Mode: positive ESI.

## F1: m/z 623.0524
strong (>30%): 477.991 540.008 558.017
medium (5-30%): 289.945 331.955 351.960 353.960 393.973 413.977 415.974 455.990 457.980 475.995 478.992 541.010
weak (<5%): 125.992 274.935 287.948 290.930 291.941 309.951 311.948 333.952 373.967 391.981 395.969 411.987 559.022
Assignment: Candidate ion formulas, none certain: C17H25N2O19P2+ (score 0.13, explains 100%). Observed at 17.1 min.

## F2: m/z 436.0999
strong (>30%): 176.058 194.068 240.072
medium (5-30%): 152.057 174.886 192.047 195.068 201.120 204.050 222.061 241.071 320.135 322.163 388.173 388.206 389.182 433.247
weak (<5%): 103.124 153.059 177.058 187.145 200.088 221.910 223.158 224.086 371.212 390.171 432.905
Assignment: Candidate ion formulas, none certain: C19H22N3O5S2+ (score 0.18, explains 79%). Observed at 18.2 min.

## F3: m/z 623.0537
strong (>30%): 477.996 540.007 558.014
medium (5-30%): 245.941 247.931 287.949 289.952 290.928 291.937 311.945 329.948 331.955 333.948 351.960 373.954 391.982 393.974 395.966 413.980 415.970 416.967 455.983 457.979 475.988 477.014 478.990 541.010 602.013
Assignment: Candidate ion formulas, none certain: C17H25N2O19P2+ (score 0.12, explains 100%). Observed at 19.8 min.

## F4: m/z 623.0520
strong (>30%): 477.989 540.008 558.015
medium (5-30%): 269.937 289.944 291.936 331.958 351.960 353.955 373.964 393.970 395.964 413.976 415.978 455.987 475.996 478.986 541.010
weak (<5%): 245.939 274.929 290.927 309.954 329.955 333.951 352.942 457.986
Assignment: Candidate ion formulas, none certain: C17H25N2O19P2+ (score 0.17, explains 100%). Observed at 18.7 min.

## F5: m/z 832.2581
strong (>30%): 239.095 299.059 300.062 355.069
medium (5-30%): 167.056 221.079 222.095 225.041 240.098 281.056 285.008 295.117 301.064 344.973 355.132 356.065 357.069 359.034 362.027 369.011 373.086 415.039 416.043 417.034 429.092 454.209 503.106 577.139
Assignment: Reads as siloxane background ion. Observed at 19.3 min.

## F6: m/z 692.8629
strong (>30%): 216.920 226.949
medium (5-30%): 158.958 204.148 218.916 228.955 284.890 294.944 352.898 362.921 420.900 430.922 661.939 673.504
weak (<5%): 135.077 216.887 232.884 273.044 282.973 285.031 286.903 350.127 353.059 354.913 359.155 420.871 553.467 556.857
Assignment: Reads as inorganic or metal-containing ion. A better scan would help confirm this. Observed at 20.3 min.

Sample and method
Study organism: Colostethus panamansis
Instrument: maXis
Sample metadata: setting: ventral skin; medium: R2A broth; extract: ethyl acetate
Project: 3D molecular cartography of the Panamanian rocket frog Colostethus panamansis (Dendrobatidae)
